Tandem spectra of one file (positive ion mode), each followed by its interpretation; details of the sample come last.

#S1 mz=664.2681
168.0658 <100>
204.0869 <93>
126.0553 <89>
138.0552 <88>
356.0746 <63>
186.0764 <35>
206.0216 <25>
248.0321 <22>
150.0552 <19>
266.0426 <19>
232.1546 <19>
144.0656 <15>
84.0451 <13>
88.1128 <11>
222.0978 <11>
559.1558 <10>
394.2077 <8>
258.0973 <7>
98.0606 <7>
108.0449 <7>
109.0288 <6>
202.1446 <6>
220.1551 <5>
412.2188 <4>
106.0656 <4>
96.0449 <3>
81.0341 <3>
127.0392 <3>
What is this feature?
Low-mass fragments fit 144.0656 C6H10NO3+, 138.0552 C7H8NO2+, 126.0553 C6H8NO2+, 109.0288 C6H5O2+, 108.0449 C6H6NO+, 98.0606 C5H8NO+, 88.1128 C5H14N+, 84.0451 C4H6NO+. Retention 0.6 min.

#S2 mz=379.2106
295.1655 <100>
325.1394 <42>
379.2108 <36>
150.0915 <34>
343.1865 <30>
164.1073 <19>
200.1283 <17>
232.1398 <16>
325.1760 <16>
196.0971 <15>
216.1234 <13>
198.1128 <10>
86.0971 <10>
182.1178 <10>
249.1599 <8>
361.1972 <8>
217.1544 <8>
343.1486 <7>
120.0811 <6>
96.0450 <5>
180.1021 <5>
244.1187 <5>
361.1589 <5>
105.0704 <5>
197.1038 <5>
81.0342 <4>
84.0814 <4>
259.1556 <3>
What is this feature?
Low-mass fragments fit 164.1073 C10H14NO+, 120.0811 C8H10N+, 96.0450 C5H6NO+, 86.0971 C5H12N+. Retention 0.7 min.

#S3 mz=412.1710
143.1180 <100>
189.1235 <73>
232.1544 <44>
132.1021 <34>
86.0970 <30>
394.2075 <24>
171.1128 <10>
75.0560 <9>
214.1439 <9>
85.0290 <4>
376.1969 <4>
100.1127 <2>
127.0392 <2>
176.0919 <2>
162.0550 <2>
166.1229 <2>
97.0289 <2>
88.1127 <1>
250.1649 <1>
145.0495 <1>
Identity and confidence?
Tentative formulas, best first: C18H26N3O8+ (score 0.16, explains 90%). Low-mass fragments fit 132.1021 C6H14NO2+, 86.0970 C5H12N+, 75.0560 C2H7N2O+. Commonly read as 86.0970 (leucine or isoleucine immonium), though other structures fit. Retention 0.7 min.

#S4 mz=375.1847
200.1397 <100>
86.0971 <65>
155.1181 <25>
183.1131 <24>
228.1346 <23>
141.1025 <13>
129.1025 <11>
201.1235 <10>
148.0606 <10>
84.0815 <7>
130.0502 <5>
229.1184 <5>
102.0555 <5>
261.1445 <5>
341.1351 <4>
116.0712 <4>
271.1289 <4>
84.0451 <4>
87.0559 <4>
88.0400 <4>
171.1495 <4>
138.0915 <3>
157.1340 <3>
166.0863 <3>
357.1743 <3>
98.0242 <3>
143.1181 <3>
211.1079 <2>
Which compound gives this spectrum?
Low-mass fragments fit 141.1025 C7H13N2O+, 129.1025 C6H13N2O+, 86.0971 C5H12N+, 84.0815 C5H10N+. Commonly read as 86.0971 (leucine or isoleucine immonium), though other structures fit. Retention 0.8 min.

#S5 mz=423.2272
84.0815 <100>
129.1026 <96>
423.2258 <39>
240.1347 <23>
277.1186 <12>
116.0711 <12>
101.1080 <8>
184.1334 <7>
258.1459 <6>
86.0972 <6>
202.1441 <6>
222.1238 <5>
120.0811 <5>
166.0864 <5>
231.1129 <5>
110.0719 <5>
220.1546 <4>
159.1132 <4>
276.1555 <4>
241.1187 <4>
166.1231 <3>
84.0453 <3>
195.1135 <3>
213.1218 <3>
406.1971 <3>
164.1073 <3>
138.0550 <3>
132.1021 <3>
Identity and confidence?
Tentative formulas, best first: C17H35N4O6S+ (score 0.46, explains 95%). Low-mass fragments fit 129.1026 C6H13N2O+, 120.0811 C8H10N+, 116.0711 C5H10NO2+, 101.1080 C5H13N2+, 86.0972 C5H12N+, 84.0815 C5H10N+. Commonly read as 84.0815 (lysine or pipecolate immonium), though other structures fit. Retention 0.8 min.

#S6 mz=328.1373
310.1288 <100> [C15H20NO6+ (H2O lost)]
292.1180 <68> [C15H18NO5+ (2 H2O lost)]
264.1233 <52> [C14H18NO4+ (CH2O2 + H2O lost)]
120.0811 <50> [C8H10N+]
166.0865 <46> [C9H12NO2+]
132.0810 <30> [C9H10N+]
328.1399 <21> [C15H22NO7+ (precursor)]
244.0970 <21> [C14H14NO3+ (CH8O4 lost)]
178.0864 <18> [C10H12NO2+]
282.1333 <16> [C14H20NO5+ (CH2O2 lost)]
105.0703 <14> [C8H9+]
246.1124 <12> [C14H16NO3+ (CH6O4 lost)]
122.0967 <11> [C8H12N+]
97.0290 <9> [C5H5O2+]
198.0914 <9> [C13H12NO+]
127.0396 <8> [C6H7O3+]
99.0445 <7> [C5H7O2+]
143.0580 <6>
185.0921 <6>
117.0550 <6> [C5H9O3+]
84.0814 <5> [C5H10N+]
85.0290 <5> [C4H5O2+]
91.0548 <5> [C7H7+]
162.0918 <4> [C10H12NO+]
161.0689 <4>
131.0492 <4>
144.0809 <4>
130.0653 <4>
Identity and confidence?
Likely formula C15H21NO7 ([M+H]+, ion C15H22NO7+). Retention 0.8 min.

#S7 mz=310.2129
105.0704 <100> [C8H9+]
122.0968 <94> [C8H12N+]
120.0811 <14> [C8H10N+]
189.1236 <11> [C8H17N2O3+]
143.1181 <11> [C7H15N2O+]
213.1237 <10> [C10H17N2O3+ (C6H11N lost)]
132.1022 <9> [C6H14NO2+]
86.0971 <6> [C5H12N+]
177.1025 <3>
126.0553 <2>
116.0710 <2>
136.0759 <2>
195.1132 <2>
182.0816 <2>
98.0607 <2>
84.0814 <2>
103.0547 <1>
207.1131 <1>
163.0716 <1>
292.1224 <1>
79.0550 <1>
171.1132 <1>
205.0976 <1>
Which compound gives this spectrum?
Ion formula probably C16H28N3O3+. Retention 0.9 min.

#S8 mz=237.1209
120.0812 <100> [C8H10N+]
237.1186 <31>
137.0461 <31>
138.0528 <12> [C5H9NNaO2+ (C5H9NO lost)]
140.0684 <10> [C5H11NNaO2+ (C5H7NO lost)]
140.0321 <8> [C4H7NNaO3+ (C6H11N lost)]
86.0971 <4>
136.0759 <3>
220.1336 <3>
146.0602 <3>
222.0711 <2>
129.1027 <2>
84.0815 <2>
103.0549 <2>
192.0652 <2>
220.0553 <2>
219.1383 <2>
174.0551 <2>
193.0717 <1>
83.0504 <1>
150.0543 <1>
105.0708 <1>
101.0607 <1>
Annotation?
Ion formula probably C10H18N2NaO3+. Likely class: Carboxylic acids and derivatives. Retention 1.0 min.

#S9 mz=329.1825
186.1244 <100> [C8H16N3O2+]
116.0710 <41> [C5H10NO2+]
214.1188 <27> [C9H16N3O3+]
141.1024 <22> [C7H13N2O+]
169.0973 <22> [C8H13N2O2+]
127.0870 <15> [C6H11N2O+]
293.1498 <6>
105.0704 <5> [C8H9+]
122.0968 <5> [C8H12N+]
84.0814 <5> [C5H10N+]
86.0972 <4>
150.0914 <4>
87.0560 <4>
215.1395 <3>
311.1635 <3>
152.0710 <3>
100.0762 <3>
129.1025 <2>
124.0758 <2>
188.1764 <2>
98.0245 <2>
104.0536 <2>
173.0924 <2>
82.0662 <1>
168.1027 <1>
114.0918 <1>
311.1285 <1>
295.1302 <1>
Annotation?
[M+H]+ of C14H24N4O5; a weak lead is Asn-Val-Pro, CC(C)C(NC(=O)C(N)CC(N)=O)C(=O)N1CCCC1C(=O)O or something close to it. Likely class: Carboxylic acids and derivatives. Retention 1.2 min.
Possible structures for C14H24N4O5 [M+H]+ (probability): Asn-Val-Pro, CC(C)C(NC(=O)C(N)CC(N)=O)C(=O)N1CCCC1C(=O)O 53%; none of these 47%

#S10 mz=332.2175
86.0971 <100> [C5H12N+]
185.1652 <96> [C10H21N2O+]
213.1600 <33> [C11H21N2O2+]
215.1394 <10> [C10H19N2O3+]
233.1499 <5> [C10H21N2O4+ (C5H9NO lost)]
314.2068 <4> [C15H28N3O4+ (H2O lost)]
120.0658 <3>
201.0872 <3>
84.0814 <3>
243.1346 <3>
116.0712 <2>
102.0554 <2>
271.1203 <2>
129.1027 <2>
246.1124 <2>
130.0868 <1>
186.0915 <1>
175.0233 <1>
271.9844 <1>
219.0980 <1>
90.0555 <1>
229.1186 <1>
264.0821 <1>
Identity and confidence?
[M+H]+ of C15H29N3O5; a weak lead is Leu-Val-Thr, CC(C)CC(N)C(=O)NC(C(=O)NC(C(=O)O)C(C)O)C(C)C or something close to it. Likely class: Polypeptides. Retention 1.4 min.
Possible structures for C15H29N3O5 [M+H]+ (probability): Leu-Val-Thr, CC(C)CC(N)C(=O)NC(C(=O)NC(C(=O)O)C(C)O)C(C)C 9%; Val-Leu-Thr, CC(C)CC(NC(=O)C(N)C(C)C)C(=O)NC(C(=O)O)C(C)O 5%; Ile-Val-Thr, CCC(C)C(N)C(=O)NC(C(=O)NC(C(=O)O)C(C)O)C(C)C 4%; none of these 82%

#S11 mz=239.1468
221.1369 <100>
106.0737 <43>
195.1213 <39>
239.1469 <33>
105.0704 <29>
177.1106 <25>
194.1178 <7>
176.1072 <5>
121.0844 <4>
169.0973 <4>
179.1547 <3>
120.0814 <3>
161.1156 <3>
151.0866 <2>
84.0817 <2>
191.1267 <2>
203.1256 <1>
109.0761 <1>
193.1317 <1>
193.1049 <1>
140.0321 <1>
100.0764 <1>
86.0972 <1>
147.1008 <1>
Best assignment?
Ion formula C13H20NO3+; adduct and structure open. What was isolated is the M+1 isotope of that ion. Retention 1.5 min.

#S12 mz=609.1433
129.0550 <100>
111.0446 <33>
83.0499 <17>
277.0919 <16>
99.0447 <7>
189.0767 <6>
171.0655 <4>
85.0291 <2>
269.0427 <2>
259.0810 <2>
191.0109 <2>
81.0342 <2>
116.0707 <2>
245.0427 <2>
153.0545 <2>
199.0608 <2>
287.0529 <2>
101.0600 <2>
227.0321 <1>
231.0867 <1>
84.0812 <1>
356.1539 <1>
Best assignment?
Tentative formulas, best first: C20H34O19P+ (score 0.40, explains 97%); C25H30NaO16+ (score 0.22, explains 97%). Low-mass fragments fit 129.0550 C6H9O3+, 111.0446 C6H7O2+, 99.0447 C5H7O2+, 83.0499 C5H7O+. Retention 1.8 min.

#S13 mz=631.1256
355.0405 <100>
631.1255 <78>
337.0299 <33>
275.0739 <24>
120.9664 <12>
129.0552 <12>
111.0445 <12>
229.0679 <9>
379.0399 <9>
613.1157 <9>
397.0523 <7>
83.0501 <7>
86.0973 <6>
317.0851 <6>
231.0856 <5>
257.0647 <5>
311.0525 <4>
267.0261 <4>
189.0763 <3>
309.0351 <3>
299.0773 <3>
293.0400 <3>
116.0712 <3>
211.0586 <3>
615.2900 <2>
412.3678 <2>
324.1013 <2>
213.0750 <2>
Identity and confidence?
Low-mass fragments fit 129.0552 C6H9O3+, 111.0445 C6H7O2+, 86.0973 C5H12N+, 83.0501 C5H7O+. Retention 1.9 min.

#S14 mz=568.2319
138.0552 <100> [C7H8NO2+]
126.0553 <61> [C6H8NO2+]
204.0870 <57> [C8H14NO5+]
168.0658 <41> [C8H10NO3+]
186.0764 <29> [C8H12NO4+]
84.0451 <16> [C4H6NO+]
144.0658 <15> [C6H10NO3+]
347.1454 <14> [C14H23N2O8+]
162.0764 <7> [C6H12NO4+]
98.0607 <4> [C5H8NO+]
96.0450 <4> [C5H6NO+]
116.0710 <4> [C5H10NO2+]
340.1847 <4>
222.0981 <4>
318.1407 <3>
109.0289 <2>
85.0291 <2>
86.0970 <2>
273.1185 <1>
81.0340 <1>
241.1170 <1>
127.0393 <1>
340.1513 <1>
97.0292 <1>
What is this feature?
Likely formula C22H37N3O14 ([M+H]+, ion C22H38N3O14+). Likely class: Organooxygen compounds. A better scan would help confirm this. Retention 1.9 min.
Possible structures for C22H37N3O14 [M+H]+ (probability): (NAG)(NAM)-A, CC(=O)NC1C(OC2C(CO)OC(O)C(NC(C)=O)C2OC(C)C(=O)NC(C)C(=O)O)OC(CO)C(O)C1O 10%; CC(=O)NC1C(O)OC(CO)C(OC2OC(CO)C(O)C(OC(C)C(=O)NC(C)C(=O)O)C2NC(C)=O)C1O (in silico) 5%; none of these 85%

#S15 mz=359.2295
86.0971 <100> [C5H12N+]
199.1808 <56> [C11H23N2O+]
133.0611 <27> [C4H9N2O3+]
227.1757 <23> [C12H23N2O2+]
246.1452 <11> [C10H20N3O4+]
129.1026 <8> [C6H13N2O+]
84.0815 <6> [C5H10N+]
87.0561 <4>
229.1187 <4>
212.0645 <4>
324.0876 <2>
116.0711 <2>
296.0915 <1>
359.2263 <1> [C16H31N4O5+ (precursor)]
What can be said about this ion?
[M+H]+ of C16H30N4O5; a weak lead is Ile-Leu-Asn, CCC(C)C(N)C(=O)NC(CC(C)C)C(=O)NC(CC(N)=O)C(=O)O or something close to it. Likely class: Polypeptides. Retention 2.0 min.
Possible structures for C16H30N4O5 [M+H]+ (probability): Ile-Leu-Asn, CCC(C)C(N)C(=O)NC(CC(C)C)C(=O)NC(CC(N)=O)C(=O)O 11%; Leu-Leu-Asn, CC(C)CC(N)C(=O)NC(CC(C)C)C(=O)NC(CC(N)=O)C(=O)O 6%; Leu-Ile-Asn, CCC(C)C(NC(=O)C(N)CC(C)C)C(=O)NC(CC(N)=O)C(=O)O 5%; Ile-Ile-Asn, CCC(C)C(N)C(=O)NC(C(=O)NC(CC(N)=O)C(=O)O)C(C)CC 5%; none of these 73%

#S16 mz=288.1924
105.0704 <100> [C8H9+]
261.0548 <16>
144.1218 <15>
143.1181 <14> [C7H15N2O+]
142.1229 <12> [C8H16NO+]
229.1339 <9>
142.0477 <7>
245.0899 <6>
172.1167 <6>
279.0657 <5>
171.1129 <4> [C8H15N2O2+]
84.0814 <3>
217.0652 <3>
184.1332 <2>
79.0549 <2>
103.0549 <2>
243.0436 <2>
188.0686 <2>
215.0493 <2>
192.0334 <1>
86.0969 <1>
204.0363 <1>
167.0816 <1>
86.0607 <1>
174.0228 <1>
116.0709 <1>
120.0810 <1>
118.0868 <1>
What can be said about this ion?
Ion formula probably C13H26N3O4+. This ion alone may not settle the call. Retention 2.0 min.

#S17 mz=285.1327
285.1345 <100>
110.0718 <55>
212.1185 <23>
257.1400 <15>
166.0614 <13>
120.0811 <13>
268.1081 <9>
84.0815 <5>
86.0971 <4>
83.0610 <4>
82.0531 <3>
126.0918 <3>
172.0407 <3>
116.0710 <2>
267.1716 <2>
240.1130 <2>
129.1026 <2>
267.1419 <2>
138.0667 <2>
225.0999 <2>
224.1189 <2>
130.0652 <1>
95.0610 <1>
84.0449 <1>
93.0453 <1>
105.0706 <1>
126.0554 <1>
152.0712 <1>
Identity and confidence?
Tentative formulas, best first: C13H18N4NaO2+ (score 0.16, explains 71%). Low-mass fragments fit 126.0918 C7H12NO+, 120.0811 C8H10N+, 86.0971 C5H12N+, 84.0815 C5H10N+, 83.0610 C4H7N2+. Commonly read as 120.0811 (phenylalanine immonium), though other structures fit. Retention 2.2 min.

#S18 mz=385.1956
385.1953 <100> [C16H30N2NaO7+ (precursor)]
295.1634 <29> [C13H24N2NaO4+ (C3H6O3 lost)]
253.1515 <24>
331.1290 <24>
225.1713 <16>
282.1818 <13>
349.1747 <11>
110.0718 <11>
116.0710 <11> [C5H10NO2+]
120.0812 <10> [C8H10N+]
182.0791 <10> [C7H13NNaO3+]
272.1114 <9> [C10H19NNaO6+]
129.1026 <9> [C6H13N2O+]
153.0410 <8>
86.0973 <8> [C5H12N+]
286.1261 <8> [C11H21NNaO6+ (C5H9NO lost)]
269.0883 <8>
285.1229 <8>
208.0607 <8> [C10H10NO4+]
166.0864 <7> [C9H12NO2+]
301.1187 <7>
112.0874 <7>
157.1088 <7>
196.0949 <6> [C8H15NNaO3+]
84.0815 <6> [C5H10N+]
140.0690 <6> [C5H11NNaO2+]
226.1039 <5>
183.1495 <5> [C10H19N2O+]
What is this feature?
Ion formula probably C16H30N2NaO7+. Retention 2.2 min.

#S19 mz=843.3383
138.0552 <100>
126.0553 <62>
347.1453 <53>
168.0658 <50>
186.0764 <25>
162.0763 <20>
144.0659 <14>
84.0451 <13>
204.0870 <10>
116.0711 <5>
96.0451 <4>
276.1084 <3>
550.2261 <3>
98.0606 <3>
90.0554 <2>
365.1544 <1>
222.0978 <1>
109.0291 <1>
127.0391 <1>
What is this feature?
Low-mass fragments fit 144.0659 C6H10NO3+, 138.0552 C7H8NO2+, 126.0553 C6H8NO2+, 84.0451 C4H6NO+. Retention 2.4 min.

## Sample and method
Species: Mus musculus
Acquired on: Q Exactive
Preparation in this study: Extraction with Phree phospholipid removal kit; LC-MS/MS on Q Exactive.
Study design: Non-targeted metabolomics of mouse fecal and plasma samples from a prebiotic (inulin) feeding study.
Extract: Phree phospholipid removal kit
Treatment: inulin prebiotic
Material: feces
Data set: Plasma and Fecal Samples
Repository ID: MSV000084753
